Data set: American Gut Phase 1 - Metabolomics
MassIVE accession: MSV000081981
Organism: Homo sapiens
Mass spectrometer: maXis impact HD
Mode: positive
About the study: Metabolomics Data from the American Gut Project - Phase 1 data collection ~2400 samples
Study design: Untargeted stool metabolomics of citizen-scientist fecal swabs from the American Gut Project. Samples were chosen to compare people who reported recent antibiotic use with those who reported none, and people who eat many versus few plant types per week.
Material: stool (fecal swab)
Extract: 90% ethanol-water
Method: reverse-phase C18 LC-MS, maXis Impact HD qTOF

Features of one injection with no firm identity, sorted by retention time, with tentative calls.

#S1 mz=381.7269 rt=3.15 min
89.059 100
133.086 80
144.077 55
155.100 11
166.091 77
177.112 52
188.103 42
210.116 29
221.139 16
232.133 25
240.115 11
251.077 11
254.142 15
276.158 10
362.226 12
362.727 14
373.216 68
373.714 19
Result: Small ions: 89.059 C4H9O2+.

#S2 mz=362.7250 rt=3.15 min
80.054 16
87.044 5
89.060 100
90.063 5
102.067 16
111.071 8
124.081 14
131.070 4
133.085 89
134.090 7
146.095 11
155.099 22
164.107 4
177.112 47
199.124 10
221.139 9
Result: Small ions: 89.060 C4H9O2+, 87.044 C4H7O2+.

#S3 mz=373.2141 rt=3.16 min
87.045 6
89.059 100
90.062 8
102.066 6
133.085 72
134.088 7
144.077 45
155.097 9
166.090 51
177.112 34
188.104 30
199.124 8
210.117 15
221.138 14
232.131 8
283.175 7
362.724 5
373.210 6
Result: Reads as magnesium adduct ion (MgC11H33N4O8+). Confidence 0.58.

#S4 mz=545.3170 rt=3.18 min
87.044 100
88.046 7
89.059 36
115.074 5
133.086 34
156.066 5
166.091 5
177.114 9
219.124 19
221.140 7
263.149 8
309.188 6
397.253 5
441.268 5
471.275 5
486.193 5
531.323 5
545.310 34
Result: Ion formula probably C24H49O13+. Confidence 0.83.
Peak assignments: m/z 545.310 C24H49O13+ precursor; m/z 441.268 C20H41O10+; m/z 263.149 C12H23O6+; m/z 219.124 C10H19O5+; m/z 115.074 C6H11O2+; m/z 89.059 C4H9O2+; m/z 87.044 C4H7O2+

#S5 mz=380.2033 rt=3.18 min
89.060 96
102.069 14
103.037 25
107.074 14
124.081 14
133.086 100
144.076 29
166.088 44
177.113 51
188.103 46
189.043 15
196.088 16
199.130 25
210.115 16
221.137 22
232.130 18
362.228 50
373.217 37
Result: Ion formula probably C20H30NO6+.

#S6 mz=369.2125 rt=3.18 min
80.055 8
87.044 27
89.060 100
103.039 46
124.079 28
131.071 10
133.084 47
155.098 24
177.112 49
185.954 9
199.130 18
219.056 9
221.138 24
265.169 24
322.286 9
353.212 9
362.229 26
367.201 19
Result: Reads as magnesium adduct ion (MgC15H36NO5Cl+). Confidence 0.52.

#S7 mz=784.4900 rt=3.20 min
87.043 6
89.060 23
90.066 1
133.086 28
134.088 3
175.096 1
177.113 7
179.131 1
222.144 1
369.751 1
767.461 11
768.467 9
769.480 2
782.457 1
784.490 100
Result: Likely HO-PEG17-OH, OCCOCCOCCOCCOCCOCCOCCOCCOCCOCCOCCOCCOCCOCCOCCOCCOCCO (C34H70O18, [M+NH4]+). A better scan would help confirm this. Confidence 0.79.
Ranked candidates for C34H70O18 [M+NH4]+: HO-PEG17-OH, OCCOCCOCCOCCOCCOCCOCCOCCOCCOCCOCCOCCOCCOCCOCCOCCOCCO: 79%; none of these: 21%
Peak assignments: m/z 784.490 C34H74NO18+ precursor; m/z 767.461 C34H71O18+ loss of NH3; m/z 175.096 C8H15O4+; m/z 89.060 C4H9O2+ from *CCOCCO; m/z 87.043 C4H7O2+

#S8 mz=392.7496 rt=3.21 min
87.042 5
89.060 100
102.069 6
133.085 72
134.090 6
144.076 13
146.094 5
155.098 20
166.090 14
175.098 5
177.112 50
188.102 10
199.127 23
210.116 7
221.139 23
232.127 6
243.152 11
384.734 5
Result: Small ions: 144.076 C5H10N3O2+, 89.060 C4H9O2+.

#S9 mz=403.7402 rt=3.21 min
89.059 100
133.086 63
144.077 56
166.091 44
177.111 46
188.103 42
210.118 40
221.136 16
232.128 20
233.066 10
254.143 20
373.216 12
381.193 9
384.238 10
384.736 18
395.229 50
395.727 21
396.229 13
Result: Small ions: 89.059 C4H9O2+.

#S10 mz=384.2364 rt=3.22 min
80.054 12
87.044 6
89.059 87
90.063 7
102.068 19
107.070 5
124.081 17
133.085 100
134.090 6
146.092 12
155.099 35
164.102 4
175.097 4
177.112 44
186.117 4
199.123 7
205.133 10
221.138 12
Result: Small ions: 89.059 C4H9O2+, 87.044 C4H7O2+.

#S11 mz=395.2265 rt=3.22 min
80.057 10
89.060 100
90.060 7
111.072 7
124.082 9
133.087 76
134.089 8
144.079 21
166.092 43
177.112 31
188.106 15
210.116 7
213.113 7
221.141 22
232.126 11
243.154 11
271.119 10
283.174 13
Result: Small ions: 89.060 C4H9O2+.

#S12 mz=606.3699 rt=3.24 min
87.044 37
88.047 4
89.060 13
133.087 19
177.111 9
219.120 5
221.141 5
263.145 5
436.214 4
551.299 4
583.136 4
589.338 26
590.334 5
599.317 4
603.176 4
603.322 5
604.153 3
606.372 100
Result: The ion is C26H56NO14+.

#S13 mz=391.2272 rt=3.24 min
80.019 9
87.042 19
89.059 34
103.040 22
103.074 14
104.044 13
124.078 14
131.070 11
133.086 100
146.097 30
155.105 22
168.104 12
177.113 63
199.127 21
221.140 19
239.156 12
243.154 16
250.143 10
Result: Reads as magnesium adduct ion (MgC14H36N2O7Na+). Confidence 0.58.

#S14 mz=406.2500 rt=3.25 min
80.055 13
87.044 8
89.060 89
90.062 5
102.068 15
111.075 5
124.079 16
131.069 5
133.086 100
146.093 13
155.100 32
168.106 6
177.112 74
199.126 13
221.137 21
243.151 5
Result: Small ions: 89.060 C4H9O2+, 87.044 C4H7O2+.

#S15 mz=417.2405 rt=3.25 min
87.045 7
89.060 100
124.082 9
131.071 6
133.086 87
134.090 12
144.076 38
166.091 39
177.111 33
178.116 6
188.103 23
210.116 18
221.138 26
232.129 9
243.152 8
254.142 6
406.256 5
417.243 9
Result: Small ions: 144.076 C5H10N3O2+, 131.071 C6H11O3+, 89.060 C4H9O2+, 87.045 C4H7O2+.
